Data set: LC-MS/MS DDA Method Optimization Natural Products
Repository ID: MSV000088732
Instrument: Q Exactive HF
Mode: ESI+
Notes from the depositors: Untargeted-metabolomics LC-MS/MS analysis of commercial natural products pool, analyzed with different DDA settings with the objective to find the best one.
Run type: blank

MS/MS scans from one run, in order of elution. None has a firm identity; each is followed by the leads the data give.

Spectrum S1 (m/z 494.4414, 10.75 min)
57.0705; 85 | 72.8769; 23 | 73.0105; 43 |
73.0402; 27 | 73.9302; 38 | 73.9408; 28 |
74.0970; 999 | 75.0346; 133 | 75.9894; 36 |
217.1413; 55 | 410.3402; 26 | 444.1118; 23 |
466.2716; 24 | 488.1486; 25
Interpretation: Tentative composition C27H60NO6+. This scan alone may not settle the call. Confidence 0.79.
Peak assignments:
  57.0705 = C4H9+

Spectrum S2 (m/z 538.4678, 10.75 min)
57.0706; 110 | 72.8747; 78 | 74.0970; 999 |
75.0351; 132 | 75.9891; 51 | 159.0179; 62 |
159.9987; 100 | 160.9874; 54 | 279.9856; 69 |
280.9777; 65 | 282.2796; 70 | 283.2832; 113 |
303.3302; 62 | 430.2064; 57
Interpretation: Tentative composition C29H64NO7+. This scan alone may not settle the call. Confidence 0.79.
Peak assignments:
  57.0706 = C4H9+
  282.2796 = C18H36NO+

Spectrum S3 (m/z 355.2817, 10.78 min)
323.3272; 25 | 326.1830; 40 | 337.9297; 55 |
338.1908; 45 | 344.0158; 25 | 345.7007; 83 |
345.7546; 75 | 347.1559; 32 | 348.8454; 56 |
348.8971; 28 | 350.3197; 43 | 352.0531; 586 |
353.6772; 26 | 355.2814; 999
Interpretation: Composition C19H40NaO4+; not identified further. This ion alone may not settle the call.

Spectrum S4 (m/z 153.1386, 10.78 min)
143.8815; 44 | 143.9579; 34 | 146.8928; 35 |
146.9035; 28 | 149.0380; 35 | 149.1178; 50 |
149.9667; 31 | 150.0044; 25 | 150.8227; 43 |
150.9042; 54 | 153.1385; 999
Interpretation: Composition C9H17N2+; not identified further. This ion alone may not settle the call.

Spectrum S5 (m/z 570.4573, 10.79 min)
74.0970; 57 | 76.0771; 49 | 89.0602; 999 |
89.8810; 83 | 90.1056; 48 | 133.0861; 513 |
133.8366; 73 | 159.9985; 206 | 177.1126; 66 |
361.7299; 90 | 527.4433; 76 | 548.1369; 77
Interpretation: Tentative composition C29H64NO9+. Class: Organooxygen compounds. This scan alone may not settle the call. Confidence 0.82.
Ranked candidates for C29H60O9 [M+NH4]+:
  CCCCCCCCCCCCCOCCOCCOCCOCCOCCOCCOCCOCCO (14%)
  something else (86%)
Peak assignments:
  89.0602 = C4H9O2+
  133.0861 = C6H13O3+
  177.1126 = C8H17O4+

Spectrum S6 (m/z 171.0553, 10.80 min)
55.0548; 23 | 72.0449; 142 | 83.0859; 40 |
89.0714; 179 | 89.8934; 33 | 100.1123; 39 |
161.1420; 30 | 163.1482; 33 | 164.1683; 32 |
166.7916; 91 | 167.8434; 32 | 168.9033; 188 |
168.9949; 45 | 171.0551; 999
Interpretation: Tentative composition C10H7N2O+. May be an in-source fragment.

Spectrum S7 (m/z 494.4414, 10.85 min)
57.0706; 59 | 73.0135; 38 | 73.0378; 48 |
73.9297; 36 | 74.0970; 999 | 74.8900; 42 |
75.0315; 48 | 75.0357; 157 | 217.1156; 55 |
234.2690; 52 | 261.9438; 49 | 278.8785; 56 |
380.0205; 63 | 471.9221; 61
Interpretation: Tentative composition C27H60NO6+. This scan alone may not settle the call. Confidence 0.79.
Peak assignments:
  57.0706 = C4H9+

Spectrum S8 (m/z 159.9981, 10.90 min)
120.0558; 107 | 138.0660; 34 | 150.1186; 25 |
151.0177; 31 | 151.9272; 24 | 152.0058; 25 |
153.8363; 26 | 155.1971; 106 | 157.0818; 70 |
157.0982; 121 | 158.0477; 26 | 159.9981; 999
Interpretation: No confident formula. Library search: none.

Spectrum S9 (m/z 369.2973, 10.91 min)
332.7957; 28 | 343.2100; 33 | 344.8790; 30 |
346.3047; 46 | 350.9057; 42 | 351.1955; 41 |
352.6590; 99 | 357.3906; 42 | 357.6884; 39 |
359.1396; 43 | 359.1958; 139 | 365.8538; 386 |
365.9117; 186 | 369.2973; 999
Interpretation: Tentative composition C20H42NaO4+. This ion alone may not settle the call.

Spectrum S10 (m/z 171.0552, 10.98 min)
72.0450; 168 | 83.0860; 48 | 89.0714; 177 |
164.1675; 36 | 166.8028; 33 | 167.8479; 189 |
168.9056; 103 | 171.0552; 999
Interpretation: No confident formula. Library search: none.

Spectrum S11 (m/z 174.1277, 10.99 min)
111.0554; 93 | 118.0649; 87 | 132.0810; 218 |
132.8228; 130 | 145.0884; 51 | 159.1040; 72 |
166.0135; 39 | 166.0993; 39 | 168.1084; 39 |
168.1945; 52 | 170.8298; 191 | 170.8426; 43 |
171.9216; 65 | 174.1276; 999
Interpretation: Likely formula C12H15N ([M+H]+, ion C12H16N+).

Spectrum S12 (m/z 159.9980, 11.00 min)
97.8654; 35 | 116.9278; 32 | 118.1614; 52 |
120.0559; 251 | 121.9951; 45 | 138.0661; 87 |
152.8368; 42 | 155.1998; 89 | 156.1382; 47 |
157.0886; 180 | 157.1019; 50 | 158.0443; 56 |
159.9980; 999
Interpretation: No confident formula. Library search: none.

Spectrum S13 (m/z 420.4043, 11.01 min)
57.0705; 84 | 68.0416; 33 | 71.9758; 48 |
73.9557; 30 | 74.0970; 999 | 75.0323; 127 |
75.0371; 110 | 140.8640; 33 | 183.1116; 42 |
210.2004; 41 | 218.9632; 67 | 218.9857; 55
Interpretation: No confident formula. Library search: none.

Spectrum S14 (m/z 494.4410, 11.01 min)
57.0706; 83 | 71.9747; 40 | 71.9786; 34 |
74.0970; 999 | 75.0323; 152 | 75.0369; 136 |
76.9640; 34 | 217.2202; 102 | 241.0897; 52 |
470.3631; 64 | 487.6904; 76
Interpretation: Tentative composition C27H60NO6+. This scan alone may not settle the call. Confidence 0.79.
Peak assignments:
  57.0706 = C4H9+

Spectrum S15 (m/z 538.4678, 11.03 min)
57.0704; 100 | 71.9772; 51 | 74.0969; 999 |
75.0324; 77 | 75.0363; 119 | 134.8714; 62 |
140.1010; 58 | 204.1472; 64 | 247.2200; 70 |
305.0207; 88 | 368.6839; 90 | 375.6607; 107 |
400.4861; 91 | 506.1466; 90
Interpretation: Tentative composition C29H64NO7+. This scan alone may not settle the call. Confidence 0.79.
Peak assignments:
  57.0704 = C4H9+

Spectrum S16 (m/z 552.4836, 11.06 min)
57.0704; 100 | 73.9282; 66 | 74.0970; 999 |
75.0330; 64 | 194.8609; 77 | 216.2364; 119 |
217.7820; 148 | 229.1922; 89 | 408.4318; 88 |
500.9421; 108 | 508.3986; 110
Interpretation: No confident formula. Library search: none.

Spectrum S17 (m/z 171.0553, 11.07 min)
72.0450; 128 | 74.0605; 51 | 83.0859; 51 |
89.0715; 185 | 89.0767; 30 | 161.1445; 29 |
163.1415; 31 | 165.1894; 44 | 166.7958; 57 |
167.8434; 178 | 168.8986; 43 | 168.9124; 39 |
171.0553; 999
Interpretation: No confident formula. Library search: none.

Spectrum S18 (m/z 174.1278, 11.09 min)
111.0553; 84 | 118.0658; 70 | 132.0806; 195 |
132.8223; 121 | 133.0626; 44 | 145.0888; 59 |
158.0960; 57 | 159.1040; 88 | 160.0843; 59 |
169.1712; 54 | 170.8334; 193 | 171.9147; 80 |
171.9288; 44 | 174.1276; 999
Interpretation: Likely formula C12H15N ([M+H]+, ion C12H16N+).

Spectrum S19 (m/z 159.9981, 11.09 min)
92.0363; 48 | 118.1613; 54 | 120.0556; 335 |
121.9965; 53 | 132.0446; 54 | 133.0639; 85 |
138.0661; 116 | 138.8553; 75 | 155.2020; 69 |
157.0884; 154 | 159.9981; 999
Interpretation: No confident formula. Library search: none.

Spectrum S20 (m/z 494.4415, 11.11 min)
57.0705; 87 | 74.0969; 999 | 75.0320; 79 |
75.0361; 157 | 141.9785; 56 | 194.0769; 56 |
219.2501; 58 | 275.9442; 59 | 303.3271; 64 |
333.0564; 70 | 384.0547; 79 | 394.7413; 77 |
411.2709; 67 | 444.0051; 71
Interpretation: Tentative composition C27H60NO6+. This scan alone may not settle the call. Confidence 0.79.
Peak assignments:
  57.0705 = C4H9+

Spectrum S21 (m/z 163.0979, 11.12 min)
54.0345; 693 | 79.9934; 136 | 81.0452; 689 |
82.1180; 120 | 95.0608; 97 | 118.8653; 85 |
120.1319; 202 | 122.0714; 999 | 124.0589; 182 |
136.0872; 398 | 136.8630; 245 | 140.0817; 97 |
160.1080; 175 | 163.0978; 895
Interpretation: Composition C8H11N4+; not identified further. This scan alone may not settle the call. Confidence 0.98.
Peak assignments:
  54.0345 = C3H4N+
  81.0452 = C4H5N2+ (C4H6N2 lost)
  95.0608 = C5H7N2+ (C3H4N2 lost)
  122.0714 = C6H8N3+ (C2H3N lost)
  136.0872 = C7H10N3+ (HCN lost)
  163.0978 = precursor

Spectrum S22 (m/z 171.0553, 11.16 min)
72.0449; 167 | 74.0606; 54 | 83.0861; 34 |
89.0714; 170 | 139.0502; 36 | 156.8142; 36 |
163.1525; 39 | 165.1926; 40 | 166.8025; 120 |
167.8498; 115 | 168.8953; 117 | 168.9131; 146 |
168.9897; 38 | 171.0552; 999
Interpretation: No confident formula. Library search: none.

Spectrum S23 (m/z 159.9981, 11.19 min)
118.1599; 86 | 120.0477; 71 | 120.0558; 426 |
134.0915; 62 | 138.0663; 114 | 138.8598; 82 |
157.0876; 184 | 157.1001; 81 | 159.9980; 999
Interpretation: No confident formula. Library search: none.

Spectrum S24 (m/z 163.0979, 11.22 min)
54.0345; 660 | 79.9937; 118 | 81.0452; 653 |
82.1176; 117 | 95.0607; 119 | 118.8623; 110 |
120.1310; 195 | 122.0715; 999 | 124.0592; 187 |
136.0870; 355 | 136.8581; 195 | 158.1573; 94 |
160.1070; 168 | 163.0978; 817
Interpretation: Composition C8H11N4+; not identified further. This scan alone may not settle the call. Confidence 0.98.
Peak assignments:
  54.0345 = C3H4N+
  81.0452 = C4H5N2+ (C4H6N2 lost)
  95.0607 = C5H7N2+ (C3H4N2 lost)
  122.0715 = C6H8N3+ (C2H3N lost)
  136.0870 = C7H10N3+ (HCN lost)
  163.0978 = precursor

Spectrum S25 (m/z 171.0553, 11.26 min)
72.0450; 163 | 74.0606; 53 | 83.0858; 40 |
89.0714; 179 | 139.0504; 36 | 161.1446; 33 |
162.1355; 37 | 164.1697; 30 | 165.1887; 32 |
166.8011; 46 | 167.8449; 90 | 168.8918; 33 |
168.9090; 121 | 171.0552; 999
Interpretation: No confident formula. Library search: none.

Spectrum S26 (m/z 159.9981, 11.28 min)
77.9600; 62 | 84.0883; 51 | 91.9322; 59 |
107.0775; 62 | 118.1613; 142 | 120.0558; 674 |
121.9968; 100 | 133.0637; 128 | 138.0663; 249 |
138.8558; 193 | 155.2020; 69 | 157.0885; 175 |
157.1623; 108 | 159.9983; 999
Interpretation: No confident formula. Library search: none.

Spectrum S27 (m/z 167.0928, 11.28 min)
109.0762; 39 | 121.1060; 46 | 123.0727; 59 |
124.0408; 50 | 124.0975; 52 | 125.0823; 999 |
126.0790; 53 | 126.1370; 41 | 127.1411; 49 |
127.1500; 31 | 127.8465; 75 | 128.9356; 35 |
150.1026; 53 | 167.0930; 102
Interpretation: Likely formula C7H10N4O ([M+H]+, ion C7H11N4O+). Confidence 0.86.
Ranked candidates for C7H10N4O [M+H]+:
  CC(=O)Nc1nnc(C)c(C)n1 (in silico) (7%)
  N-(2-amino-6-methylpyrimidin-4-yl)acetamide, CC(=O)Nc1cc(C)nc(N)n1 (4%)
  something else (89%)
Peak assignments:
  125.0823 = C5H9N4+ (C2H2O lost)
  167.0930 = precursor

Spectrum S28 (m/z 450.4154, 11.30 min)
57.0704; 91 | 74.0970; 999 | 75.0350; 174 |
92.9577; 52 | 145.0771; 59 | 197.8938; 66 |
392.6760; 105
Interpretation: No confident formula. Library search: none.

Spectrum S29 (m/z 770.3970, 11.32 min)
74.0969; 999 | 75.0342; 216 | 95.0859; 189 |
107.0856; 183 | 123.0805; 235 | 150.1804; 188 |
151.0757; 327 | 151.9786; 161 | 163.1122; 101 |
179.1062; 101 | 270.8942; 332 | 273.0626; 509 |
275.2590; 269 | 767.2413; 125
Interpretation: No confident formula. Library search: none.
